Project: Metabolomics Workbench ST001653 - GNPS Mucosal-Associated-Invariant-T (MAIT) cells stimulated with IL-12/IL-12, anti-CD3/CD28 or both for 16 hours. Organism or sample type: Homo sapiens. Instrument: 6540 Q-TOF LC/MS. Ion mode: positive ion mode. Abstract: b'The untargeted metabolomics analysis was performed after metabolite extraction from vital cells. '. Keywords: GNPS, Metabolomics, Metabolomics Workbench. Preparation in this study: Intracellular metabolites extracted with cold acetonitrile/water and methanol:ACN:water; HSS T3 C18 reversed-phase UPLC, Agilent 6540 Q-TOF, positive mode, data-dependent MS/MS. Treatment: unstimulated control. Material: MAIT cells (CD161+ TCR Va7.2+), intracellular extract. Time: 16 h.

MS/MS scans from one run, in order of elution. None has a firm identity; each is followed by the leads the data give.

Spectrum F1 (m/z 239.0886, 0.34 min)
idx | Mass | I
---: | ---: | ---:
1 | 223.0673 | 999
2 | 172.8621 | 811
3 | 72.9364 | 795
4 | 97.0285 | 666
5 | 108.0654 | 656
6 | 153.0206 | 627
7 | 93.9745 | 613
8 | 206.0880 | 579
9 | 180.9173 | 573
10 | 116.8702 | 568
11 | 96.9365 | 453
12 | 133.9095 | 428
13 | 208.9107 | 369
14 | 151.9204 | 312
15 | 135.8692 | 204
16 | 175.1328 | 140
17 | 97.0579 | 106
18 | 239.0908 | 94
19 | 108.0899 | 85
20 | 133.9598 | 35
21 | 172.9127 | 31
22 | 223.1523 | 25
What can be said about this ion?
Fragments with one fitting formula: 108.0654 C3H10NO3+, 97.0285 C5H5O2+.

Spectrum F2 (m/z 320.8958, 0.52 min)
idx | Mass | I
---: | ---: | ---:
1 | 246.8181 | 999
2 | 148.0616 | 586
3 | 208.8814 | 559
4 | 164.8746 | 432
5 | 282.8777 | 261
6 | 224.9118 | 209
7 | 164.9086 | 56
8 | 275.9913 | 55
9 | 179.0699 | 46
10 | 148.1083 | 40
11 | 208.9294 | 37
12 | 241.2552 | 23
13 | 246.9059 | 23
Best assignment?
Likely inorganic or metal-containing ion.

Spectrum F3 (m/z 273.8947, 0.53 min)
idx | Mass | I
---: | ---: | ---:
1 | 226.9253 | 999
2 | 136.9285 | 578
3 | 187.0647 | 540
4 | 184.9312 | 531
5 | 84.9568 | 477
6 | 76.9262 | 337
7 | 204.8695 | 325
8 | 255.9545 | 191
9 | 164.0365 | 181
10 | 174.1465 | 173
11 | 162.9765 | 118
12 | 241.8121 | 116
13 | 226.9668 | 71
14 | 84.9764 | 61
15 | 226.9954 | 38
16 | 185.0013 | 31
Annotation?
Likely inorganic or metal-containing ion.

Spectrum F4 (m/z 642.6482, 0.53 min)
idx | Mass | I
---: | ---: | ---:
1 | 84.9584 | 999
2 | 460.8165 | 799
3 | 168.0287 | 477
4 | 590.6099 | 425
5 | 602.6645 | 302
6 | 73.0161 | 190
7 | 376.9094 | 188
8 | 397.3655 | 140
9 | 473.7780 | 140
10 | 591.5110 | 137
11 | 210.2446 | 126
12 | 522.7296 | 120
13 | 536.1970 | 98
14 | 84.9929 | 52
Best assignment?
Likely inorganic or metal-containing ion.

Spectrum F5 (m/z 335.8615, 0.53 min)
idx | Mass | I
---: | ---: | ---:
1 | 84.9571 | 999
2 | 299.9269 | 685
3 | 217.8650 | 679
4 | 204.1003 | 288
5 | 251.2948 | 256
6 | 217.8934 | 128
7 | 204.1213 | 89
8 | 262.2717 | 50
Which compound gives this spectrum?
Likely inorganic or metal-containing ion.

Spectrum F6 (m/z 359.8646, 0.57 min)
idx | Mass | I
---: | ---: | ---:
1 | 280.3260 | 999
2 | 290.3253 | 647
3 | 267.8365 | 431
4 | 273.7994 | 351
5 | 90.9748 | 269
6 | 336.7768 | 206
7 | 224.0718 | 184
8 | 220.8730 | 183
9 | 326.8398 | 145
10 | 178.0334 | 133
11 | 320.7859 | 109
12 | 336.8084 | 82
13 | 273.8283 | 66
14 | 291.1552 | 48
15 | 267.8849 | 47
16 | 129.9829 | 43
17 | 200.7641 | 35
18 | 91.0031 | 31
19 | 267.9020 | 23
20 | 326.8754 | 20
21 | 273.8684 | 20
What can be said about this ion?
Likely inorganic or metal-containing ion.

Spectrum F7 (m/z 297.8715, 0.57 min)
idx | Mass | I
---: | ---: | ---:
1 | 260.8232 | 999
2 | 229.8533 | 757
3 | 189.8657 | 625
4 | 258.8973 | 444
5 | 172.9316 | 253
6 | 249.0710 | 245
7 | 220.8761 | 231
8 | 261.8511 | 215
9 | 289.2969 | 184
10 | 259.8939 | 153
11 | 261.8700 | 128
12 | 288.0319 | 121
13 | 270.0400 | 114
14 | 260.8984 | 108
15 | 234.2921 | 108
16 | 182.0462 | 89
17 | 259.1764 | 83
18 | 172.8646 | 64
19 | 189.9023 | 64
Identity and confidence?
Likely inorganic or metal-containing ion.

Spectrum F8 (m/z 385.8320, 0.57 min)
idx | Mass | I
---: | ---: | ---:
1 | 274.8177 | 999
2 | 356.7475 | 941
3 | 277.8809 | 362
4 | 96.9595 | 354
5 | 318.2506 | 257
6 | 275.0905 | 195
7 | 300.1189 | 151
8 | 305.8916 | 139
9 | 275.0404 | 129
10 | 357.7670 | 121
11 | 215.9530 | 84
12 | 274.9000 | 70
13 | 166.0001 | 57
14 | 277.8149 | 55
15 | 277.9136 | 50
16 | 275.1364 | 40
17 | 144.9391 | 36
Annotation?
Likely inorganic or metal-containing ion.

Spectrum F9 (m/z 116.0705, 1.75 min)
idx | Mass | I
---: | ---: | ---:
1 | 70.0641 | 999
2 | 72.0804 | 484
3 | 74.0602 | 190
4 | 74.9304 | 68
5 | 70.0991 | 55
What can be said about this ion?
Ion C5H10NO2+, likely [M+H]+ of C5H9NO2; structure open.
Ranked candidates for C5H9NO2 [M+H]+: Proline, O=C(O)C1CCCN1 (0.34); something else (0.66)
Peak assignments: m/z 74.0602 C3H8NO+ (loss of C2H2O); m/z 72.0804 C4H10N+ (loss of CO2); m/z 70.0641 C4H8N+ (loss of CH2O2)

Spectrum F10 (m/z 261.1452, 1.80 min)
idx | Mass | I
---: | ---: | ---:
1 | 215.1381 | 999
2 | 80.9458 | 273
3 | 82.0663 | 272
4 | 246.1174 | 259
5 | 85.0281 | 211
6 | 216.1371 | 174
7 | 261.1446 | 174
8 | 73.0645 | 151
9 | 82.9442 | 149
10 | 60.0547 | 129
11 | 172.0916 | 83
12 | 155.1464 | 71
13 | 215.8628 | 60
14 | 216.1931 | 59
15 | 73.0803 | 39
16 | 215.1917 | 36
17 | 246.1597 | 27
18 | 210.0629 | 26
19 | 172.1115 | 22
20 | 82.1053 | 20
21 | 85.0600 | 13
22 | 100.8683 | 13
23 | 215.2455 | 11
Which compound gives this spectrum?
Fragments with one fitting formula: 85.0281 C4H5O2+. Ranked ion formulas (unconfirmed): C11H21N2O5+ 0.17.

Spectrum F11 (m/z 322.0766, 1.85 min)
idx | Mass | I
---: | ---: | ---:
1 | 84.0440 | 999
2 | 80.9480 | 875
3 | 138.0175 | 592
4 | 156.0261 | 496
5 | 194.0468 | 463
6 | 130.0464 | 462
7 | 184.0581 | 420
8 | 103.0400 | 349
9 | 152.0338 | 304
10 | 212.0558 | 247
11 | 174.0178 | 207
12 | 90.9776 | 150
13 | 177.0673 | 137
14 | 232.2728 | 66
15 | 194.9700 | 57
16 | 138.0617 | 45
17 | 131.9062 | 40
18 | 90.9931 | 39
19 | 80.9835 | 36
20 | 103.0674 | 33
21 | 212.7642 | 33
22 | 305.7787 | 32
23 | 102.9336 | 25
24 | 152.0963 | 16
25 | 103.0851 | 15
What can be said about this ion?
Ion formula probably C11H16NO10+.

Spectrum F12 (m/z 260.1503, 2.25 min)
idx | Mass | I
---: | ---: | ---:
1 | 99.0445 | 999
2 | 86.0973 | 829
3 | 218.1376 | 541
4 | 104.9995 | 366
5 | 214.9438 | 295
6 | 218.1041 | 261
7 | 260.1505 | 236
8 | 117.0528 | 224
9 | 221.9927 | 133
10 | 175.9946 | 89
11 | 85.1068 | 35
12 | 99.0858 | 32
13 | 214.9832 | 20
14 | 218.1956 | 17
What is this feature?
Losses from the precursor: C3H6 to 218.1041. Fragments with one fitting formula: 99.0445 C5H7O2+, 86.0973 C5H12N+. Often a marker: 86.0973 (leucine or isoleucine immonium); isomers are possible. Ranked ion formulas (unconfirmed): C12H22NO5+ 0.19.

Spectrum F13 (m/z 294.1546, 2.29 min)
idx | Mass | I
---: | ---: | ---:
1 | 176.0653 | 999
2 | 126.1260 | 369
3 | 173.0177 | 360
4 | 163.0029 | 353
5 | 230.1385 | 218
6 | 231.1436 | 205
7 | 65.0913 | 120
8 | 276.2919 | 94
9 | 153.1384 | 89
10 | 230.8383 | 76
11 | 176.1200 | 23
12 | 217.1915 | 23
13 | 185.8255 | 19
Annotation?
Ion formula probably C12H24NO7+. This scan alone may not settle the call. Much of the strong signal is not assigned to this ion.

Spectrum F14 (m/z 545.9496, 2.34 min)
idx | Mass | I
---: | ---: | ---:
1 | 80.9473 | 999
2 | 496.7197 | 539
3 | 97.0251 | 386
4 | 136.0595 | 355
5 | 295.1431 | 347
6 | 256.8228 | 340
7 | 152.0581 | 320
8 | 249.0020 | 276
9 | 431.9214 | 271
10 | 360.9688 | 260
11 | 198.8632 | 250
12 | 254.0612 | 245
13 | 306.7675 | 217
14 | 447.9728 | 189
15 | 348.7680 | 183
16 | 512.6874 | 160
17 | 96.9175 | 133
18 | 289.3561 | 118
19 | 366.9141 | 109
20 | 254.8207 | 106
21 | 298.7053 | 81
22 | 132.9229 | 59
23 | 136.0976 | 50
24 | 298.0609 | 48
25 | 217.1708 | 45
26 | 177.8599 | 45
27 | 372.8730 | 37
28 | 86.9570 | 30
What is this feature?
Likely inorganic or metal-containing ion.

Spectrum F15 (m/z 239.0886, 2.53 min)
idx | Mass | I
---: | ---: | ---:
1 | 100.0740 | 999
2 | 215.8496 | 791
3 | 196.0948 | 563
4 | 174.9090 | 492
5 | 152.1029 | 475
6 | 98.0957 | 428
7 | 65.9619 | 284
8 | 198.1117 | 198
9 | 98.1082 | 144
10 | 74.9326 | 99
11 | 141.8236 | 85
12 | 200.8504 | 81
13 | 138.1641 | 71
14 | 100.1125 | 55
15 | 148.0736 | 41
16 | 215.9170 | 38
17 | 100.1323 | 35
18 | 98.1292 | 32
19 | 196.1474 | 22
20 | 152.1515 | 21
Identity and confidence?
No annotation.

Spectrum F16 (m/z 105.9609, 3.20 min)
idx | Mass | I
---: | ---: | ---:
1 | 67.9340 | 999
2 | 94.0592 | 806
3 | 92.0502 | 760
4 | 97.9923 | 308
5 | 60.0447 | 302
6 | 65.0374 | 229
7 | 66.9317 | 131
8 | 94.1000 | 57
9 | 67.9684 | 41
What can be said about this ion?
No annotation.

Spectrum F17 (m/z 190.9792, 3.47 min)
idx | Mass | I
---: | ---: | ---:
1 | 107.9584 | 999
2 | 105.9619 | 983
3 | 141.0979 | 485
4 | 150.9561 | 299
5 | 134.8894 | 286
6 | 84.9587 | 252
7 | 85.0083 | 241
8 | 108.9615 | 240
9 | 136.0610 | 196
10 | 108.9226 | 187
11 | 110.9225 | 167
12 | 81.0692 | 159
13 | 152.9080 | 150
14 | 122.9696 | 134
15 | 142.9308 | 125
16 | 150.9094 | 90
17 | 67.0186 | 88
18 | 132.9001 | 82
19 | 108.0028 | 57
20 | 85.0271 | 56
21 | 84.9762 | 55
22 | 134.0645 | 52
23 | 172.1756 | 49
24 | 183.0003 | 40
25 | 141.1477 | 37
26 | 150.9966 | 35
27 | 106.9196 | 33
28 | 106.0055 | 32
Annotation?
Not annotated.

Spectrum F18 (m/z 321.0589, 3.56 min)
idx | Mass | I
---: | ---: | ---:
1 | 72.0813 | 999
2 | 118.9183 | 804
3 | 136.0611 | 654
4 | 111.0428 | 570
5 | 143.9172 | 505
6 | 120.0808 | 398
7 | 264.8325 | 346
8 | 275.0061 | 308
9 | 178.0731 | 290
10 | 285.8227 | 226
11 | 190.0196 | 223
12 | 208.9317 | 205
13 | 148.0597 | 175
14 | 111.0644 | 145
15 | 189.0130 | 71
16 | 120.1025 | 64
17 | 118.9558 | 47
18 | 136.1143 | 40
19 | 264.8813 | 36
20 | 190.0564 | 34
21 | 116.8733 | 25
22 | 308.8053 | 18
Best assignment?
Fragments with one fitting formula: 120.1025 C5H14NO2+, 120.0808 C8H10N+, 72.0813 C4H10N+. Often a marker: 120.0808 (phenylalanine immonium); isomers are possible.

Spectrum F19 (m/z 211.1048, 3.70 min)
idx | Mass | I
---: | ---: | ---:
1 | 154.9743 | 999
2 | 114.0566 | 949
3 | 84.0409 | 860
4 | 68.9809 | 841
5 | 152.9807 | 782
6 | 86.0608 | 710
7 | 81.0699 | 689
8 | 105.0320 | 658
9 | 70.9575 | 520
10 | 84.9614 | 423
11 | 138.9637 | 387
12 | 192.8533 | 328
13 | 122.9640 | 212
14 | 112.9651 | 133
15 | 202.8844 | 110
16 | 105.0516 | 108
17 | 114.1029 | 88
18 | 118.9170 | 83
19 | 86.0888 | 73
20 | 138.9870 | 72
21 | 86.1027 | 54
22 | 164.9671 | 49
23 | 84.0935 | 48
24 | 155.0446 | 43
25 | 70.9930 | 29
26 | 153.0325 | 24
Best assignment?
Fragments with one fitting formula: 86.0608 C4H8NO+, 81.0699 C6H9+.
